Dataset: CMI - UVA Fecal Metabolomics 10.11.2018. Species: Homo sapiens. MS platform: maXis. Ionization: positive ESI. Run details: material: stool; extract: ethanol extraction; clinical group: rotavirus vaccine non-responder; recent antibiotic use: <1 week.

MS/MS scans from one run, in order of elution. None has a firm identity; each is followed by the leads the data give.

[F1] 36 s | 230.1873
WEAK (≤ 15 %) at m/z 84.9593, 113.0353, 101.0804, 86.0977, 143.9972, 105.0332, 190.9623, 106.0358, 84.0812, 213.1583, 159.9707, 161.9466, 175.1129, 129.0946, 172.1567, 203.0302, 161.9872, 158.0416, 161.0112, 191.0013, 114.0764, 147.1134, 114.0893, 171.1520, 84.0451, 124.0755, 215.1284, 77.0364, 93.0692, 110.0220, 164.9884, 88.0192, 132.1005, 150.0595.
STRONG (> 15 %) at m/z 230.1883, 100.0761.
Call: Likely formula C11H23N3O2 ([M+H]+, ion C11H24N3O2+).
Peak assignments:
- 230.1883: precursor
- 113.0353: C4H5N2O2+
- 105.0332: C7H5O+
- 100.0761: C5H10NO+
- 86.0977: C5H12N+
- 84.0812: C5H10N+

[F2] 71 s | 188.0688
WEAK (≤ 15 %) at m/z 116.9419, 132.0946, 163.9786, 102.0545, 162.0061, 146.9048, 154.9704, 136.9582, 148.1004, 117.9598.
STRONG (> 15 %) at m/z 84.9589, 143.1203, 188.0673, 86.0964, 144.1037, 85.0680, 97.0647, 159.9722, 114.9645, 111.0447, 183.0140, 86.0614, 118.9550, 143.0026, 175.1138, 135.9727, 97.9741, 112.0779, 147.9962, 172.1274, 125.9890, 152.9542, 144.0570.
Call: Ion formula C9H11NNaO2+; adduct and structure open. This ion alone may not settle the call. Much of the strong signal is not assigned to this ion.

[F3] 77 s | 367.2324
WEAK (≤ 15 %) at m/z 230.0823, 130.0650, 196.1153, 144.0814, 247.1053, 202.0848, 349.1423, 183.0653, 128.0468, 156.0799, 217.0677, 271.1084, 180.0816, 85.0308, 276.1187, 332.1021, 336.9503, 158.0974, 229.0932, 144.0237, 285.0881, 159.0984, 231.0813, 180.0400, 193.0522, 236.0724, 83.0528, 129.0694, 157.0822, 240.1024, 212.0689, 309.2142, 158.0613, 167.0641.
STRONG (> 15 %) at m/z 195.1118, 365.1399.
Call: Best ion formula, uncertain: C16H32N4NaO4+. This ion alone may not settle the call.
Peak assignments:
- 195.1118: C8H16N2NaO2+
- 144.0814: C10H10N+
- 130.0650: C9H8N+

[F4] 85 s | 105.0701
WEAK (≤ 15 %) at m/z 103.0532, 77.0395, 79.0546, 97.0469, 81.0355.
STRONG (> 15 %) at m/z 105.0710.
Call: Ion formula C8H9+; adduct and structure open.

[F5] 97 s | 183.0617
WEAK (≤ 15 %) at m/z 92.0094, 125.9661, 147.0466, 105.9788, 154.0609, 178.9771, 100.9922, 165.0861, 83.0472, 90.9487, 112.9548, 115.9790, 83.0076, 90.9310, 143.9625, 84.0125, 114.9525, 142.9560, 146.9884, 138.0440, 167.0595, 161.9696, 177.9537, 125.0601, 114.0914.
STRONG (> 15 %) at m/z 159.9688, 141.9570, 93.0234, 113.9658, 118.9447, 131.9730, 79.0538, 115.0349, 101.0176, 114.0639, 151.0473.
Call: No annotation.

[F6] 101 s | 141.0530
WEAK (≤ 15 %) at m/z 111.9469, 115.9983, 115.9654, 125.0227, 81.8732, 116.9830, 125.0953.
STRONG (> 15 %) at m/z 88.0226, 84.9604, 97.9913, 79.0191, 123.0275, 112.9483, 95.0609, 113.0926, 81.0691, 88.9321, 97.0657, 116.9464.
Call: Low-mass fragments fit 95.0609 C5H7N2+.

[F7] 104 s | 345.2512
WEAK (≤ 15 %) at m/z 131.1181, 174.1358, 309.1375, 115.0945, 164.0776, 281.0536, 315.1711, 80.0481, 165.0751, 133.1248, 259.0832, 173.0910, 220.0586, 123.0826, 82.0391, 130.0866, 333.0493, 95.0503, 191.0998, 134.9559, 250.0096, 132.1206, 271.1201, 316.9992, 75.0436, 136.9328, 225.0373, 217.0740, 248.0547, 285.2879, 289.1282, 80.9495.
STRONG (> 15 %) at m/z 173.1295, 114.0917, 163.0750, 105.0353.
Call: [2M+H]+ of C8H16N2O2; best candidate, uncertain: N-(4-acetamidobutyl)acetamide, CC(=O)NCCCCNC(C)=O. This ion alone may not settle the call.
Peak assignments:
- 173.1295: C8H17N2O2+
- 163.0750: C8H9N3O+•
- 131.1181: C6H15N2O+
- 114.0917: C6H12NO+

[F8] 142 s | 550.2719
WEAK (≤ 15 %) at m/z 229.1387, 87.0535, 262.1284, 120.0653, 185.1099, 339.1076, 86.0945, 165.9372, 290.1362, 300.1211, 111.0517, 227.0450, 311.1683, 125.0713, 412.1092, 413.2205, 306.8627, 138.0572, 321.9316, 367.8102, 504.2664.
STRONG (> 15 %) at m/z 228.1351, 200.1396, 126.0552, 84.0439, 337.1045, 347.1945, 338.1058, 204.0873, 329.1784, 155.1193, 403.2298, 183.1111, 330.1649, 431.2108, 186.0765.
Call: Likely formula C22H39N5O11 ([M+H]+, ion C22H40N5O11+). This scan alone may not settle the call.
Structure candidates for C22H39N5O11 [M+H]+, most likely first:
- CC(=O)NC1C(OC(C)C(NC(=O)C(CC(C)C)NC(=O)C(N)CC(N)=O)C(=O)O)OC(CO)C(O)C1O (in silico) 0.06
- CC(=O)NC1C(NC(=O)CC(N)C(=O)NC(CC(C)C)C(=O)NC(C(=O)O)C(C)O)OC(CO)C(O)C1O (in silico) 0.06
- CCC(C)C(NC(=O)C(N)CC(N)=O)C(=O)NC(C(=O)O)C(C)OC1OC(CO)C(O)C(O)C1NC(C)=O (in silico) 0.03
- other 0.85
Peak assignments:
- 504.2664: C21H38N5O9+ (CH2O2 lost)
- 403.2298: C15H35N2O10+
- 347.1945: C14H27N4O6+
- 300.1211: C12H18N3O6+
- 290.1362: C11H20N3O6+
- 228.1351: C10H18N3O3+
- 204.0873: C8H14NO5+
- 200.1396: C9H18N3O2+
- 186.0765: C8H12NO4+
- 155.1193: C8H15N2O+
- 126.0552: C6H8NO2+
- 125.0713: C6H9N2O+
- 120.0653: C4H10NO3+
- 84.0439: C4H6NO+

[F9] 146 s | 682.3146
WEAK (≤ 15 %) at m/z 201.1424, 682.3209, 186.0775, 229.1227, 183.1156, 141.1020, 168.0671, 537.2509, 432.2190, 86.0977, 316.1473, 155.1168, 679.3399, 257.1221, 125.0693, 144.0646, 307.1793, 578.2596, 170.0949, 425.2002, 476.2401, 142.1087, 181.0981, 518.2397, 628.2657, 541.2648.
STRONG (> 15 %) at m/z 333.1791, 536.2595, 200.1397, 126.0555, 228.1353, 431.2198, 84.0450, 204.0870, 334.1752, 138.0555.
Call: Likely formula C27H47N5O15 ([M+H]+, ion C27H48N5O15+).
Peak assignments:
- 682.3209: precursor
- 578.2596: C24H40N3O13+
- 537.2509: C19H41N2O15+
- 536.2595: C21H38N5O11+
- 476.2401: C24H34N3O7+
- 432.2190: C15H34N3O11+
- 333.1791: C13H25N4O6+
- 229.1227: C15H17O2+
- 228.1353: C10H18N3O3+
- 204.0870: C8H14NO5+
- 200.1397: C9H18N3O2+
- 181.0981: C9H13N2O2+
- 168.0671: C8H10NO3+
- 142.1087: C5H12N5+
- 141.1020: C7H13N2O+
- 138.0555: C7H8NO2+
- 126.0555: C6H8NO2+
- 86.0977: C5H12N+
- 84.0450: C4H6NO+

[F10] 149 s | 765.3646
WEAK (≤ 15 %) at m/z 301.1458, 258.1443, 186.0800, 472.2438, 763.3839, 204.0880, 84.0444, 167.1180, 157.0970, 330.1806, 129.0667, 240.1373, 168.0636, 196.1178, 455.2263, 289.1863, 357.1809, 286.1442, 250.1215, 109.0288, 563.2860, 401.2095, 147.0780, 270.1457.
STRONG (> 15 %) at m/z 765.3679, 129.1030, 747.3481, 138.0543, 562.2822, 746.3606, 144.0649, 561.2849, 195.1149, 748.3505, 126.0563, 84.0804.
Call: Losses from the precursor: C8H13NO5 to 562.2822. Low-mass fragments fit 129.1030 C6H13N2O+, 129.0667 C5H9N2O2+, 126.0563 C6H8NO2+, 84.0804 C5H10N+, 84.0444 C4H6NO+.

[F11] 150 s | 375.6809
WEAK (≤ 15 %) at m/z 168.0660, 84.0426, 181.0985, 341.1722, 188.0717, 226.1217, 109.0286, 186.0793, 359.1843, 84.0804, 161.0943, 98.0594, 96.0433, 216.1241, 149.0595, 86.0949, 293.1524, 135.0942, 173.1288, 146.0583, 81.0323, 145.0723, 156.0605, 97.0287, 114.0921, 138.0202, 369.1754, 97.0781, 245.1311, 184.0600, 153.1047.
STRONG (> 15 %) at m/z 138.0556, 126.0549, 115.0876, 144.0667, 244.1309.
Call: Low-mass fragments fit 144.0667 C6H10NO3+, 138.0556 C7H8NO2+, 115.0876 C5H11N2O+, 84.0804 C5H10N+.

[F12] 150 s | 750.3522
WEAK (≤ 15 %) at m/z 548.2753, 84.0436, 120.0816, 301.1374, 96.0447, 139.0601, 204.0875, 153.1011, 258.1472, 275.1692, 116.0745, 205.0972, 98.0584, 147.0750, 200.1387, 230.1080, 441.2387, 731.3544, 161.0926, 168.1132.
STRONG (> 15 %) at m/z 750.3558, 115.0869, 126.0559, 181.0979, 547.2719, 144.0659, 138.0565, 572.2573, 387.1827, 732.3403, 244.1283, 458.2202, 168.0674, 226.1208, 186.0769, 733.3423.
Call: Losses from the precursor: H2O to 732.3403, C8H13NO5 to 547.2719. Low-mass fragments fit 168.1132 C8H14N3O+, 161.0926 C6H13N2O3+, 144.0659 C6H10NO3+, 126.0559 C6H8NO2+, 120.0816 C8H10N+, 115.0869 C5H11N2O+. Candidate ion formulas, none certain: C40H50F2N5O5S+ (96% of fragment height); C40H47F3N5O6+ (96% of fragment height). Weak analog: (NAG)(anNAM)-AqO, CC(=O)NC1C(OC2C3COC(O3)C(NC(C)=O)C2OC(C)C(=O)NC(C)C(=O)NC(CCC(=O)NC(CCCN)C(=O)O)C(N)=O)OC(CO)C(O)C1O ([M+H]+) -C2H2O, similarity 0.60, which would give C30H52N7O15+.

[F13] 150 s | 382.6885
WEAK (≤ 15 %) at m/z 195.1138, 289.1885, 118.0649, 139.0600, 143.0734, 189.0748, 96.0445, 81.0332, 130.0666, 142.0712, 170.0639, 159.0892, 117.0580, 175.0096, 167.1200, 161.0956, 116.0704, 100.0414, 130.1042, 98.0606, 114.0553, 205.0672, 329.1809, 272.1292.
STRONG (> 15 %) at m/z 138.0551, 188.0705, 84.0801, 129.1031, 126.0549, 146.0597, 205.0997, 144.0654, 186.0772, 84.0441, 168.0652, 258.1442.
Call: Low-mass fragments fit 144.0654 C6H10NO3+, 129.1031 C6H13N2O+, 118.0649 C8H8N+, 84.0441 C4H6NO+.

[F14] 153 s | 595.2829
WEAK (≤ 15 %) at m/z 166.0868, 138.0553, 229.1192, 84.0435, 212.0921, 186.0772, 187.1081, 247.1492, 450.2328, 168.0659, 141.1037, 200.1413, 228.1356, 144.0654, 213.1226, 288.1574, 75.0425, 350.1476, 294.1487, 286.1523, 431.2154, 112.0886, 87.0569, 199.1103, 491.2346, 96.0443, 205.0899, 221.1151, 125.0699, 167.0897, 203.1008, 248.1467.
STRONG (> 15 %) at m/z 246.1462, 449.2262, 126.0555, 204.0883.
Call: Likely formula C24H42N4O13 ([M+H]+, ion C24H43N4O13+).
Peak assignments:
- 450.2328: C15H36N3O12+
- 449.2262: C18H33N4O9+
- 288.1574: C12H22N3O5+
- 246.1462: C10H20N3O4+
- 229.1192: C10H17N2O4+
- 228.1356: C10H18N3O3+
- 212.0921: C10H14NO4+
- 204.0883: C8H14NO5+
- 187.1081: C8H15N2O3+
- 186.0772: C8H12NO4+
- 168.0659: C8H10NO3+
- 166.0868: C9H12NO2+
- 144.0654: C6H10NO3+
- 141.1037: C7H13N2O+
- 138.0553: C7H8NO2+
- 126.0555: C6H8NO2+

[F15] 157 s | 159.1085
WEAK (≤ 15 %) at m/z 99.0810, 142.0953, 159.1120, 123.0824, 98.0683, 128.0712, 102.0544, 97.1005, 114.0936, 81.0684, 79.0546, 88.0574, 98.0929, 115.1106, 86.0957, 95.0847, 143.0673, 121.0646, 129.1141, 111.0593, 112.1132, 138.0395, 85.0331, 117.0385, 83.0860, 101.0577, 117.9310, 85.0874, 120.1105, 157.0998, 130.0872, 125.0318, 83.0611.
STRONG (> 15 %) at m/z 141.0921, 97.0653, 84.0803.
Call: Low-mass fragments fit 84.0803 C5H10N+.

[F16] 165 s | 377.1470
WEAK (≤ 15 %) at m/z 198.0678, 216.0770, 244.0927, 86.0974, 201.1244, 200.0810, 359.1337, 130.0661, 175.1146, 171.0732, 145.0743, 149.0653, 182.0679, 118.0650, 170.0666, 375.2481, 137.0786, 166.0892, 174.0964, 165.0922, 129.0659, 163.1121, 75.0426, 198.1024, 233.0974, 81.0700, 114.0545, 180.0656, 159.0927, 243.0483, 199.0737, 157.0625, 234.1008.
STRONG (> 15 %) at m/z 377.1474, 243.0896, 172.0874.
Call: Likely Riboflavin, Cc1cc2nc3c(=O)[nH]c(=O)nc-3n(CC(O)C(O)C(O)CO)c2cc1C (C17H20N4O6, [M+H]+). Likely class: Pteridines and derivatives.
Structure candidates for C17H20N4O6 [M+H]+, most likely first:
- Riboflavin, Cc1cc2nc3c(=O)[nH]c(=O)nc-3n(CC(O)C(O)C(O)CO)c2cc1C 0.85
- other 0.15
Peak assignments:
- 377.1474: precursor
- 243.0896: C12H11N4O2+ from *n1c2nc(=O)[nH]c(=O)c-2nc2cc(C)c(C)cc21
- 216.0770: C11H10N3O2+
- 201.1244: C9H17N2O3+
- 198.0678: C11H8N3O+
- 172.0874: C10H10N3+
- 130.0661: C9H8N+
- 118.0650: C8H8N+
- 86.0974: C5H12N+
